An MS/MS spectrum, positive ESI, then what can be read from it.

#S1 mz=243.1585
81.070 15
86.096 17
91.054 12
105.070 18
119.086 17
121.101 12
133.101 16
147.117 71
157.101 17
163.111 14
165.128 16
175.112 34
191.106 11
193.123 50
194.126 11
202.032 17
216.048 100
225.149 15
Losses from the precursor: H2O to 225.149. Low-mass fragments fit 86.096 C5H12N+, 81.070 C6H9+. Commonly read as 86.096 (leucine or isoleucine immonium), though other structures fit. Elutes at 209 s.

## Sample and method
Species: Mus musculus
Acquired on: Q-Exactive
Preparation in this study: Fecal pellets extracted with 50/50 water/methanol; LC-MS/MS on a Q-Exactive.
Material: feces
Extract: 50/50 water/methanol
Time: collection 1
Latitude and longitude as deposited: 32.84 N, 117.26 W
Treatment: intermittent hypoxia (IHH)
Setting: In chamber
Medium: high-fat diet
Cage: 6
Dose: 6 weeks
Genotype: LDLR knockout
Title: Mouse Fecal Metabolites
